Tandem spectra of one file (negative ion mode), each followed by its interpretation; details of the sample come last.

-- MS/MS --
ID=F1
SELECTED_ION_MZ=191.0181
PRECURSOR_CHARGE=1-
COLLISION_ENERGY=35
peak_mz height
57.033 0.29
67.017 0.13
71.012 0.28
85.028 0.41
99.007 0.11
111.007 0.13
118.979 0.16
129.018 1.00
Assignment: The ion is C6H7O7-. Much of the strong signal is not assigned to this ion. Eluted at 284 s.

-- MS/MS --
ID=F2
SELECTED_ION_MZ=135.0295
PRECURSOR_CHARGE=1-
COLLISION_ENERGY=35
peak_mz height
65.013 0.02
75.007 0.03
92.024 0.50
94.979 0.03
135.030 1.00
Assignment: Ion formula probably C4H7O5-. The call may need more than this one scan. Eluted at 290 s.

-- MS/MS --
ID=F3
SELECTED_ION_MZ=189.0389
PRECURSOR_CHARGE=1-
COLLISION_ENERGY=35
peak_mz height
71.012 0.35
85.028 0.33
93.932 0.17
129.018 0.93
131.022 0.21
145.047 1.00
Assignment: Ion formula probably C7H9O6-. This scan alone may not settle the call. Much of the strong signal is not assigned to this ion. Eluted at 259 s.

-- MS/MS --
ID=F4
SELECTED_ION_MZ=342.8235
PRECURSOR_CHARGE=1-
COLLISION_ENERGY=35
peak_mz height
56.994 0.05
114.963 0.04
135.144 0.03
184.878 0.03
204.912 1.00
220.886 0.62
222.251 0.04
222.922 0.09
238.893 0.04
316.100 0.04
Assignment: Likely inorganic or metal-containing ion. Estimated probability 0.80. Eluted at 322 s.

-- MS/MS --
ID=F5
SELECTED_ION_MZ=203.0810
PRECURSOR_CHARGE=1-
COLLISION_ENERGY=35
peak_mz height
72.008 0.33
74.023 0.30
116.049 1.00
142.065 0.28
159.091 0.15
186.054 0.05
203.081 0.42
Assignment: Ion formula probably C11H11N2O2-. The call may need more than this one scan. Much of the strong signal is not assigned to this ion. Eluted at 281 s.

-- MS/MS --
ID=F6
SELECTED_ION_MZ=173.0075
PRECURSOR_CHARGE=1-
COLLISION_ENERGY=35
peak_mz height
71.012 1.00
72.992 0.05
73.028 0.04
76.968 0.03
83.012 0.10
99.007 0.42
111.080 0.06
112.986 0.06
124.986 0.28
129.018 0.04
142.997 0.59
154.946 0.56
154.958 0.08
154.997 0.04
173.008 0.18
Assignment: The ion is C6H5O6-. This scan alone may not settle the call. Much of the strong signal is not assigned to this ion. Eluted at 319 s.

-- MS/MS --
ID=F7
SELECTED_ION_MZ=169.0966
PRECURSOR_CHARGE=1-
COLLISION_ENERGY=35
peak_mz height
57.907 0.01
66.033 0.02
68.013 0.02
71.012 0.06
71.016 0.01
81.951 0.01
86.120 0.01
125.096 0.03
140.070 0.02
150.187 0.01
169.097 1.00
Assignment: Ion formula probably C8H13N2O2-. The call may need more than this one scan. Eluted at 275 s.

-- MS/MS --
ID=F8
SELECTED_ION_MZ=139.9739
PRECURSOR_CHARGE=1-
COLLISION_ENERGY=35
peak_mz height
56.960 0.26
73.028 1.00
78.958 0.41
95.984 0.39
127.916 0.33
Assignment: Likely inorganic or metal-containing ion. Estimated probability 0.65. Eluted at 302 s.

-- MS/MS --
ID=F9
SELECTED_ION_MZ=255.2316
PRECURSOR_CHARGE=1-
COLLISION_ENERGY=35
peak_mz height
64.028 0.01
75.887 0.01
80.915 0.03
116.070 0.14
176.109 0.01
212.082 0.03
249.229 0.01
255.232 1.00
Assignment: Ion formula probably C16H31O2-. Eluted at 319 s.

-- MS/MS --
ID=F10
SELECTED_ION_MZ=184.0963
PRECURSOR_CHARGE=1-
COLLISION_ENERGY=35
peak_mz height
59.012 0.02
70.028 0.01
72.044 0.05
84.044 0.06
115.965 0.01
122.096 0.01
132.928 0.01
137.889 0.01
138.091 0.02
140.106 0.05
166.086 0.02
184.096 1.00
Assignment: Neutral losses: H2O to 166.086, CO2 to 140.106, CH2O2 to 138.091. Eluted at 278 s.

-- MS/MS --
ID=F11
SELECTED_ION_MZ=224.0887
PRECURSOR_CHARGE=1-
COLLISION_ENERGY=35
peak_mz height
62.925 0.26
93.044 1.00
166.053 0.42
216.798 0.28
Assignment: Ion formula probably C9H15NNaO4-. This ion alone may not settle the call. Eluted at 269 s.

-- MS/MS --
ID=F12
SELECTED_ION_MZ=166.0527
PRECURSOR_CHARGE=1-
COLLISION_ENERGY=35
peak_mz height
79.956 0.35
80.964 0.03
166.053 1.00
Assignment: Likely inorganic or metal-containing ion. This scan alone may not settle the call. Estimated probability 0.78. Eluted at 284 s.

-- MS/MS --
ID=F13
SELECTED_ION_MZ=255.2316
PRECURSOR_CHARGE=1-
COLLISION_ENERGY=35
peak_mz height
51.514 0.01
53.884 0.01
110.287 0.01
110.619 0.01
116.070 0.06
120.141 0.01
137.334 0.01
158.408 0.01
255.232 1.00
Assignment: The ion is C16H31O2-. This scan alone may not settle the call. Eluted at 293 s.

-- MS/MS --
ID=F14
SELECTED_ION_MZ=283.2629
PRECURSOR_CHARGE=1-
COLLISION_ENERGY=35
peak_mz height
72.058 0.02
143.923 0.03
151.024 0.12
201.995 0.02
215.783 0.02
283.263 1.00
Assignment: Ion formula probably C18H35O2-. Eluted at 319 s.

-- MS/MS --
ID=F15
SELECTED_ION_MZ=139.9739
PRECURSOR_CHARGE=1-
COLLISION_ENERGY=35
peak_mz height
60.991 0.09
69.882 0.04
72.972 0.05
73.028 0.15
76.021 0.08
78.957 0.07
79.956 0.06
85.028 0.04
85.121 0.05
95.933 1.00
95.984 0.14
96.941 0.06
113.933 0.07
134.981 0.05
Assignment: Likely inorganic or metal-containing ion. Estimated probability 0.80. Eluted at 325 s.

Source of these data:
Organism or sample type: Mus musculus
Mass spectrometer: Thermo Q Exactive Orbitrap
Sample metadata: method: HILIC, polarity switching, 13C-glucose tracing; genotype: Akita (diabetic dam); material: placenta; chromatography: HILIC; SeQuant ZIC-HILIC (150 x 2.1mm,5um)
Data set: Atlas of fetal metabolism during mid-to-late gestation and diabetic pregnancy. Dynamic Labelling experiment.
